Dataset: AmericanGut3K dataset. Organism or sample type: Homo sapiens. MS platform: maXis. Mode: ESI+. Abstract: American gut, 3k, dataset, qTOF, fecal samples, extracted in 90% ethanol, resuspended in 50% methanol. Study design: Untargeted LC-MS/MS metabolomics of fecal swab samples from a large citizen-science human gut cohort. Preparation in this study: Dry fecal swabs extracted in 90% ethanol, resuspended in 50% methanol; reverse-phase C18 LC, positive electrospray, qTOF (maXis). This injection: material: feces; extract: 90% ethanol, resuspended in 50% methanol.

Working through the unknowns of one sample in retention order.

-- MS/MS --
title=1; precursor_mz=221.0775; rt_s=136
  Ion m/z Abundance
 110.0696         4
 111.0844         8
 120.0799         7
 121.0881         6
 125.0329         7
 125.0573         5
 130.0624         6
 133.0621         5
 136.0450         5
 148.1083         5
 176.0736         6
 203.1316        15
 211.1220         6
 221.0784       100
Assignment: No confident formula. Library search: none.

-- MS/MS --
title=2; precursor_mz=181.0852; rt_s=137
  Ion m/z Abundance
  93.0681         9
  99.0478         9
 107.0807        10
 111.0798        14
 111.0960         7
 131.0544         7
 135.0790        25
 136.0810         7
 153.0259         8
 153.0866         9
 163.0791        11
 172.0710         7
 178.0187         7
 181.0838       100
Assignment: Precursor loses CH2O2 to 135.0790. Small ions: 107.0807 C3H11N2O2+. No confident formula. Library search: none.

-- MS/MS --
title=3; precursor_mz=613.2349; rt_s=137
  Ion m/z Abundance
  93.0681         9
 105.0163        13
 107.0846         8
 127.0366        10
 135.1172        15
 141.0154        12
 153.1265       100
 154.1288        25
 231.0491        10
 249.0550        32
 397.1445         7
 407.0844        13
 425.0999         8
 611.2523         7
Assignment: Small ions: 135.1172 C10H15+, 107.0846 C8H11+. No confident formula. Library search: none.

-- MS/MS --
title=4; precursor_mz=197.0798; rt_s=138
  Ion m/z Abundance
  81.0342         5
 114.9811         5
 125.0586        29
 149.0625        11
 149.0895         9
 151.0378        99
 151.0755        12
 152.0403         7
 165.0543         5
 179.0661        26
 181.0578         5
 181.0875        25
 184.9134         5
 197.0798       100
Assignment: C10H13O4+; most likely C10H12O4 as [M+H]+. No structure assigned. A better scan would help confirm this. Confidence 0.78.
Peak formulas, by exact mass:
- m/z 81.0342 C5H5O+
- m/z 125.0586 C7H9O2+ loss of C3H4O2
- m/z 151.0378 C8H7O3+ loss of C2H6O
- m/z 151.0755 C9H11O2+ loss of CH2O2
- m/z 165.0543 C9H9O3+ loss of CH4O
- m/z 197.0798 C10H13O4+ (precursor)

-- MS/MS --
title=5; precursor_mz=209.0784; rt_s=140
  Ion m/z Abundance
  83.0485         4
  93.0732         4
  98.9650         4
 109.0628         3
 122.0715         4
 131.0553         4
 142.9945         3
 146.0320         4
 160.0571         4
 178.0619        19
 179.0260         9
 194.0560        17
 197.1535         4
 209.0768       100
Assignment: No confident formula. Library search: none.

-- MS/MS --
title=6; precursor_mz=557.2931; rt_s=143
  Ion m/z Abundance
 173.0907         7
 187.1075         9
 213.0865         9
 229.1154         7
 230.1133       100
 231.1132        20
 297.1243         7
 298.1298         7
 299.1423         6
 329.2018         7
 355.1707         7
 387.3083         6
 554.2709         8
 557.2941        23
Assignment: No confident formula. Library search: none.

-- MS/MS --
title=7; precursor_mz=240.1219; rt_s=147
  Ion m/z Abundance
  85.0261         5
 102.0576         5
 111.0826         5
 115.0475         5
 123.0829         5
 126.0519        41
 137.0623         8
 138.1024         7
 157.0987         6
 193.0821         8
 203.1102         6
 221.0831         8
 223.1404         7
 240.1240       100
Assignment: Best ion formula, uncertain: C12H18NO4+. The call may need more than this one scan.

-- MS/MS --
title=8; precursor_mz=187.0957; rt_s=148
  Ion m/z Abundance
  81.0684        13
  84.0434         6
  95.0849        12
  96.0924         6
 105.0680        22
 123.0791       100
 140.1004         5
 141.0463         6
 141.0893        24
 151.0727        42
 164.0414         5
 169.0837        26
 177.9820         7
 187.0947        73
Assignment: The ion is C9H15O4+. A better scan would help confirm this.

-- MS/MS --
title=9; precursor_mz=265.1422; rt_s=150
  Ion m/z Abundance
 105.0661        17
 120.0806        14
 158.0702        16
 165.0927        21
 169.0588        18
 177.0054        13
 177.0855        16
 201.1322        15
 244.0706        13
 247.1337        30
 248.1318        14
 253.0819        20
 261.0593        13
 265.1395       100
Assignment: Small ions: 158.0702 C9H8N3+, 120.0806 C8H10N+. Possible markers: 120.0806 (phenylalanine immonium). No confident formula. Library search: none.

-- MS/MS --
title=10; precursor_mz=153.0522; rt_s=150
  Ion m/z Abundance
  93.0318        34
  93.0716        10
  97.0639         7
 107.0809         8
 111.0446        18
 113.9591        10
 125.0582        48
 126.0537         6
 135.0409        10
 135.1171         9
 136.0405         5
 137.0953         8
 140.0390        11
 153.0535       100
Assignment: Precursor loses H2O to 135.0409, CO to 125.0582, C2H4O2 to 93.0318. Small ions: 111.0446 C6H7O2+. No confident formula. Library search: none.

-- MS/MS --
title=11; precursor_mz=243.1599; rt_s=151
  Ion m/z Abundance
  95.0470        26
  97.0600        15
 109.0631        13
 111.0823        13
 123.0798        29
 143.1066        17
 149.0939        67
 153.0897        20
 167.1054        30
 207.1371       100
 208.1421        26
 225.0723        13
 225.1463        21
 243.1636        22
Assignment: Best ion formula, uncertain: C13H23O4+.

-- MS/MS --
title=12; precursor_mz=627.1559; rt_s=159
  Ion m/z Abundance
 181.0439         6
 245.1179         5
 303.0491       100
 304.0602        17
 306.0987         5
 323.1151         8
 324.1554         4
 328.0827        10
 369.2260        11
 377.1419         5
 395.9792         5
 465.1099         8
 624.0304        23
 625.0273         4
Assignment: C27H31O17+; most likely C27H30O17 as [M+H]+. No structure assigned. Confidence 0.71.
Peak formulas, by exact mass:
- m/z 245.1179 C15H17O3+
- m/z 303.0491 C15H11O7+
- m/z 377.1419 C16H25O10+

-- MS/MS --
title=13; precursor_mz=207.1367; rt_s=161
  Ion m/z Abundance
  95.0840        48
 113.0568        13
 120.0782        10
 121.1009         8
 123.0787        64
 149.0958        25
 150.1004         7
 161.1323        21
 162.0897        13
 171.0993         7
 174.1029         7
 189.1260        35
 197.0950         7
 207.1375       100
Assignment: Best ion formula, uncertain: C13H19O2+.

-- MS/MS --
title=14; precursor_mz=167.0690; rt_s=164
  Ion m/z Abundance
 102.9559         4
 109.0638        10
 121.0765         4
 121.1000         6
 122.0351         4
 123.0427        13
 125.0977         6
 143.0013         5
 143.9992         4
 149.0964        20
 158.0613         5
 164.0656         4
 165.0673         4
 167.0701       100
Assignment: No confident formula. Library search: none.

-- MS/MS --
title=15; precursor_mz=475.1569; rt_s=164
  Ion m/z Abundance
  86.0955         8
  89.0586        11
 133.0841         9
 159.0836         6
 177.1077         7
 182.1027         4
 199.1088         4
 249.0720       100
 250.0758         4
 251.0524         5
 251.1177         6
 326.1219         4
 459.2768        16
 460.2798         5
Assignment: Best ion formula, uncertain: C22H28NaO10+. Confidence 0.58.
Peak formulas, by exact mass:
- m/z 89.0586 C4H9O2+
- m/z 249.0720 C11H14NaO5+
- m/z 251.0524 C10H12NaO6+

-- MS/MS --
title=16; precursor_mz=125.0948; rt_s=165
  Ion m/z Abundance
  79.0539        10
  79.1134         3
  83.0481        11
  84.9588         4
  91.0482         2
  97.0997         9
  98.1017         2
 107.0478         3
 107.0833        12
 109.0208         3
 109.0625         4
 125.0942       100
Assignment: Precursor loses H2O to 107.0833, CO to 97.0997, C3H6 to 83.0481, C2H6O to 79.0539. Small ions: 79.0539 C6H7+. No confident formula. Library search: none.

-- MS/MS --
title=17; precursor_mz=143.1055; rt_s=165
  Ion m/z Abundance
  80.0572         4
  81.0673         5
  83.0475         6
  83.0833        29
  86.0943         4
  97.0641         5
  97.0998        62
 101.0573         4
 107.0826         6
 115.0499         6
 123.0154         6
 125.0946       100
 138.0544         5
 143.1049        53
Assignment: Precursor loses H2O to 125.0946, CH2O2 to 97.0998, C2H4O2 to 83.0833. No confident formula. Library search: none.

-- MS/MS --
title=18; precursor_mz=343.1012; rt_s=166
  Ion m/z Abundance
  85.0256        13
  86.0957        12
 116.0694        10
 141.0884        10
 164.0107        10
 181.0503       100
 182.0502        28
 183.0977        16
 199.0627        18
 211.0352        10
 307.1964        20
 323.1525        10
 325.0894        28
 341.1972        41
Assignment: Precursor loses H2O to 325.0894. Small ions: 116.0694 C5H10NO2+, 86.0957 C5H12N+. No confident formula. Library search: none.

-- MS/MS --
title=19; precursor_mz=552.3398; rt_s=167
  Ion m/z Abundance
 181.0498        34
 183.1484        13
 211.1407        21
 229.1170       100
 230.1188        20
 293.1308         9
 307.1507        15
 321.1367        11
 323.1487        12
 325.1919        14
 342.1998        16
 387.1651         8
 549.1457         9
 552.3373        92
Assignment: No confident formula. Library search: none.

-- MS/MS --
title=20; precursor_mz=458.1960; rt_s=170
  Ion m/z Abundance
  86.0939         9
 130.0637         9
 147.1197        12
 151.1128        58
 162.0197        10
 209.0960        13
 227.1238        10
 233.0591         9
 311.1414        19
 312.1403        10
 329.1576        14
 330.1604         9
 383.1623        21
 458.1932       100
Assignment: Precursor loses C2H5NO2 to 383.1623. No confident formula. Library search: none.

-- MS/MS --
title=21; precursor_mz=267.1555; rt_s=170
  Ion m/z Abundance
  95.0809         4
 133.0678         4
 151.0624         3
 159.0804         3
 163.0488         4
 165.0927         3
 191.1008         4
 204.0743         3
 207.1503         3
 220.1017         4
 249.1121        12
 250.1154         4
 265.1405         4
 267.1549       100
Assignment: Best ion formula, uncertain: C13H24NaO4+. Another ion of the same compound would help confirm this.

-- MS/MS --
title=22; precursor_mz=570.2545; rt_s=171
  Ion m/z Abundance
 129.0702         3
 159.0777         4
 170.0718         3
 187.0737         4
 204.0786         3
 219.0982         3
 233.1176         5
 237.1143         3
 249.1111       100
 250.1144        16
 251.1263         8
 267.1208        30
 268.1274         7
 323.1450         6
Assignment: C27H40NO12+; most likely C27H36O12 as [M+NH4]+. No structure assigned. Confidence 0.95.
Chance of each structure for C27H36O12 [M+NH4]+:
- 0.30 Lyoniside, COc1cc(C2c3c(cc(OC)c(O)c3OC)CC(CO)C2COC2OCC(O)C(O)C2O)cc(OC)c1O
- 0.70 something else
Peak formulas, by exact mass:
- m/z 233.1176 C14H17O3+
- m/z 249.1111 C14H17O4+
- m/z 251.1263 C14H19O4+
- m/z 267.1208 C14H19O5+

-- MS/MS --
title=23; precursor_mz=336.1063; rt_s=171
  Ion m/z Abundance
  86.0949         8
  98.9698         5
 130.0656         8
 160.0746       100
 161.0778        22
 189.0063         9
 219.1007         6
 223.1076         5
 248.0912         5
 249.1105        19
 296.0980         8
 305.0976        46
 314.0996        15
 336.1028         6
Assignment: Precursor loses C6H8O6 to 160.0746. Small ions: 130.0656 C9H8N+. No confident formula. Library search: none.

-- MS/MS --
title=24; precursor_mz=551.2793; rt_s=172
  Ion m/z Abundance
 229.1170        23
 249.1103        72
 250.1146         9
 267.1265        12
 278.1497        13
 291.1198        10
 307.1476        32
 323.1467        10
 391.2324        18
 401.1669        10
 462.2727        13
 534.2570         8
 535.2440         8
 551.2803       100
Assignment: C23H40N6NaO8+; most likely C23H40N6O8 as [M+Na]+. No structure assigned. Another ion of the same compound would help confirm this. Confidence 0.89.
Peak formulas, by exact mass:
- m/z 267.1265 C17H17NO2+•
- m/z 462.2727 C23H36N5O5+ loss of H4NNaO3
- m/z 551.2803 C23H40N6NaO8+ (precursor)

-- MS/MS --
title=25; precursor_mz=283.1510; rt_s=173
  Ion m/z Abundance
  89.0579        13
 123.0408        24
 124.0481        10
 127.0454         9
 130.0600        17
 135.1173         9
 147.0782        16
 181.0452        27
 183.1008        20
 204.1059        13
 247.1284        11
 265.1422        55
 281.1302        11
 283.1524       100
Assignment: Precursor loses 2 H2O to 247.1284. No confident formula. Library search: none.

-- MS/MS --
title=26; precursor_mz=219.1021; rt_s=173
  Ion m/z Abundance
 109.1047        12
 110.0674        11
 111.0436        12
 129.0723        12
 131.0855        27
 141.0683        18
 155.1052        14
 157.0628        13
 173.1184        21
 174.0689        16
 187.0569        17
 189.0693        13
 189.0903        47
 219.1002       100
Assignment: Best ion formula, uncertain: C13H15O3+.

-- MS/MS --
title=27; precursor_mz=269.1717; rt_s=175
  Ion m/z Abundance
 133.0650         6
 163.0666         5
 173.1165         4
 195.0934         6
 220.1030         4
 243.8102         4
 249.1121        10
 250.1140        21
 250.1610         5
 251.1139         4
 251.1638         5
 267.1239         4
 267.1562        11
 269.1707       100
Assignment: No confident formula. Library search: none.

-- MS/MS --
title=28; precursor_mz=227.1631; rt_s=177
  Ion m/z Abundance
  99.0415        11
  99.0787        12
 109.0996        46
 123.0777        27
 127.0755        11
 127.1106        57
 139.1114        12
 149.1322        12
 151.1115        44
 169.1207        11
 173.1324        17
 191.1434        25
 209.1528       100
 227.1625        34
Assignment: C13H23O3+; most likely C13H22O3 as [M+H]+. No structure assigned. Confidence 0.88.
Chance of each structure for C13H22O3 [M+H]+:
- 0.19 6,6-dimethyl-2,5,10-undecanetrione, CC(=O)CCCC(C)(C)C(=O)CCC(C)=O
- 0.81 something else
Peak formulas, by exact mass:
- m/z 127.0755 C7H11O2+
- m/z 127.1106 C8H15O+
- m/z 139.1114 C9H15O+ loss of C4H8O2
- m/z 149.1322 C11H17+ loss of C2H6O3
- m/z 151.1115 C10H15O+ loss of C3H8O2
- m/z 173.1324 C13H17+ loss of 3 H2O
- m/z 191.1434 C13H19O+ loss of 2 H2O
- m/z 209.1528 C13H21O2+ loss of H2O
- m/z 227.1625 C13H23O3+ (precursor)

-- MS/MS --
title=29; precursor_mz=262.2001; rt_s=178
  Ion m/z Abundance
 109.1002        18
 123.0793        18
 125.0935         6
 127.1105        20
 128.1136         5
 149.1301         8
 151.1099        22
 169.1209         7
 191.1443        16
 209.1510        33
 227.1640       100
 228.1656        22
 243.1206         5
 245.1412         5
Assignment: Best ion formula, uncertain: C13H28NO4+. A better scan would help confirm this. Confidence 0.81.
Peak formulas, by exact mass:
- m/z 109.1002 C8H13+
- m/z 123.0793 C8H11O+
- m/z 127.1105 C8H15O+
- m/z 169.1209 C10H17O2+ loss of C3H11NO2
- m/z 227.1640 C13H23O3+ loss of H2O + NH3
